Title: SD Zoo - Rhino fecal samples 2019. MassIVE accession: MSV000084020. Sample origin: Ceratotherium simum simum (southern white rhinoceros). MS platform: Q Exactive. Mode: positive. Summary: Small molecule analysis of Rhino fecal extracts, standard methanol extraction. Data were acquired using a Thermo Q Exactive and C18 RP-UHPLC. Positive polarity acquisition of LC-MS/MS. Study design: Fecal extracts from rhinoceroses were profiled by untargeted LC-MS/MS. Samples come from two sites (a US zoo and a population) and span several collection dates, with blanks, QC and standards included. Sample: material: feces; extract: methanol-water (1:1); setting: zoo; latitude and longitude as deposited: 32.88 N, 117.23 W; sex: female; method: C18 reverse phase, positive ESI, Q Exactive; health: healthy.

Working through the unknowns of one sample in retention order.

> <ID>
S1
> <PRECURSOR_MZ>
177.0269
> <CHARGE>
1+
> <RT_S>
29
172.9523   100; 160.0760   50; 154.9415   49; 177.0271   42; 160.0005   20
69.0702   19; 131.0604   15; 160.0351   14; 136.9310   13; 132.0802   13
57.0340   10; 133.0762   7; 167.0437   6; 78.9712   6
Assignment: Neutral losses: NH3 to 160.0005.

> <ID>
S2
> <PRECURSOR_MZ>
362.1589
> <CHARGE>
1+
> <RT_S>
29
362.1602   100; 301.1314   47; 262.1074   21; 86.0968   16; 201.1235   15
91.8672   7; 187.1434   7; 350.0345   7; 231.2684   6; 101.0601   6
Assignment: By mass alone: 101.0601 C5H9O2+, 86.0968 C5H12N+. Tentative formulas, best first: C19H24NO6+ (score 0.23, explains 55%).

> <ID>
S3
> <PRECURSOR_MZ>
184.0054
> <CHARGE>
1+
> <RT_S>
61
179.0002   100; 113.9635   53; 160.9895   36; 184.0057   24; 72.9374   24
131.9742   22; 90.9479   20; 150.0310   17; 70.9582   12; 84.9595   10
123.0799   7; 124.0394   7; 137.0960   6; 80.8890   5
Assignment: Reads as inorganic or metal-containing ion.

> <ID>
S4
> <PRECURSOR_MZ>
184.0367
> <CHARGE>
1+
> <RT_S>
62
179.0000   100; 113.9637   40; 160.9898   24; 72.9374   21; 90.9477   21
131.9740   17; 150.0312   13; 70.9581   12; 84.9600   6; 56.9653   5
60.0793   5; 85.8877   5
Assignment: Best ion formula, uncertain: C9H7NNaO2+. Another ion of the same compound would help confirm this. Some main peaks are unassigned, so the spectrum may be mixed.

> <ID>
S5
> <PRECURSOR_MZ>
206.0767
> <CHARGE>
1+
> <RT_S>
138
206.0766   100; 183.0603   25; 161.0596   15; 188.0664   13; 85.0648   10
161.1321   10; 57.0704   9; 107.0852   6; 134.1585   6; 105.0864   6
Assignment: Neutral losses: H2O to 188.0664. By mass alone: 107.0852 C8H11+.

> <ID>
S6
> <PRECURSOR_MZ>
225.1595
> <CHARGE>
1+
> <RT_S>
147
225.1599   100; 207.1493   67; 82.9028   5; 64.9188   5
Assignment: Neutral losses: H2O to 207.1493. Likely formula C12H20N2O2 ([M+H]+, ion C12H21N2O2+).

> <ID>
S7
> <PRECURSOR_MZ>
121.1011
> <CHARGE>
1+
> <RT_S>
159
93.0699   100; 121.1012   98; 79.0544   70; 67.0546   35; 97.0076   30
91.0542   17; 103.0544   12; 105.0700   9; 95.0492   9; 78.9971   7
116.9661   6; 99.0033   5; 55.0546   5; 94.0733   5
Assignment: Neutral losses: C2H4 to 93.0699, C3H6 to 79.0544. Likely formula C9H14O ([M+H-H2O]+, ion C9H13+). This scan alone may not settle the call.
Candidates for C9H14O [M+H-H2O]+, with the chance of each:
cyclonona-2,6-dien-1-ol, OC1C=CCCC=CCC1 5%
nona-3,5,7-trien-2-ol, CC=CC=CC=CC(C)O 3%
something else 92%

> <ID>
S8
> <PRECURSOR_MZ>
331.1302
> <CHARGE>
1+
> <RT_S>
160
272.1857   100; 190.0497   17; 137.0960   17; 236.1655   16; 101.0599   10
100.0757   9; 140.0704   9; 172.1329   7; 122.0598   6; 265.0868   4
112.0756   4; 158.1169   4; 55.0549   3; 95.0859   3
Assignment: By mass alone: 172.1329 C9H18NO2+, 140.0704 C7H10NO2+, 137.0960 C9H13O+, 122.0598 C7H8NO+, 101.0599 C5H9O2+, 100.0757 C5H10NO+.

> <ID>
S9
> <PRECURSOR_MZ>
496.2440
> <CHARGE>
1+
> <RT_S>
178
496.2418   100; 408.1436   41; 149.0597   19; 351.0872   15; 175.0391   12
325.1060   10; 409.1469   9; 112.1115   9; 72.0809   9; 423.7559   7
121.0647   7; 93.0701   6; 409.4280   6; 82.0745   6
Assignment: Peaks explained: 408.1436 C23H22NO6+, 351.0872 C20H15O6+, 175.0391 C10H7O3+, 149.0597 C9H9O2+. Best ion formula, uncertain: C27H34N3O6+.

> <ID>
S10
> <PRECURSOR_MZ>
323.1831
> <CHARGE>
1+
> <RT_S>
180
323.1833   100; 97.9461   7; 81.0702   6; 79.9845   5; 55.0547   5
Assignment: The ion is C16H28NaO5+. Another ion of the same compound would help confirm this.

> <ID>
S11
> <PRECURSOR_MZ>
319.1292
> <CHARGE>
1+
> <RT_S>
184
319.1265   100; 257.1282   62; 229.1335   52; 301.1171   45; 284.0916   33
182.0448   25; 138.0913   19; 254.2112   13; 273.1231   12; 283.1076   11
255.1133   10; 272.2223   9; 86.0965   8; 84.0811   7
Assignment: Neutral losses: H2O + NH3 to 284.0916, 2 H2O to 283.1076, CH2O2 to 273.1231, CH2O2 + H2O to 255.1133. By mass alone: 138.0913 C8H12NO+, 86.0965 C5H12N+, 84.0811 C5H10N+.

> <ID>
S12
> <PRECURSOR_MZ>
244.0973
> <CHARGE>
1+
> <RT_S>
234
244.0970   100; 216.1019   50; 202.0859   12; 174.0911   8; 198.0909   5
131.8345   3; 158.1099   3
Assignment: Neutral losses: CO to 216.1019, C2H2O to 202.0859. Tentative formulas, best first: C14H14NO3+ (score 0.69, explains 81%). Top candidate: [M+H]+ of C14H13NO3. Assuming C14H14NO3+: assigned ions: 216.1019 C13H14NO2+, 202.0859 C12H12NO2+, 174.0911 C11H12NO+.

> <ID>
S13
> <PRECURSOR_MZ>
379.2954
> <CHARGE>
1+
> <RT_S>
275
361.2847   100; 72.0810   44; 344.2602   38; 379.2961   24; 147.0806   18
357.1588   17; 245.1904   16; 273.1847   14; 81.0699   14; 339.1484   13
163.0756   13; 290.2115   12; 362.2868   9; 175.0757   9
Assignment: Neutral losses: H2O to 361.2847. Main product ions: 361.2847 C22H37N2O2+, 72.0810 C4H10N+. Likely formula C22H38N2O3 ([M+H]+, ion C22H39N2O3+).

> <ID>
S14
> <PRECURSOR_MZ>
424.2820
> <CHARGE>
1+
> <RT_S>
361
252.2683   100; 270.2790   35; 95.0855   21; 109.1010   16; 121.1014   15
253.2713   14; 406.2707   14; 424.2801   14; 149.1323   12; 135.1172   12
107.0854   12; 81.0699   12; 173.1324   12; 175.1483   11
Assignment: Neutral losses: H2O to 406.2707. Assigned ions: 406.2707 C20H41NO5P+, 270.2790 C17H36NO+, 252.2683 C17H34N+, 121.1014 C9H13+, 109.1010 C8H13+, 95.0855 C7H11+. A weak lead: LPE O-15:1, C20H42NO6P, [M+H]+.

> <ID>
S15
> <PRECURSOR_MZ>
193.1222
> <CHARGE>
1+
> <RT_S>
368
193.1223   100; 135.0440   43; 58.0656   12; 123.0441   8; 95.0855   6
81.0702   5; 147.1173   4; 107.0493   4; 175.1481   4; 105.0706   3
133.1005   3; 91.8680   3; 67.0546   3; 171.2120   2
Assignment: Fragment formulas: 135.0440 C8H7O2+, 123.0441 C7H7O2+. Likely formula C12H16O2 ([M+H]+, ion C12H17O2+).
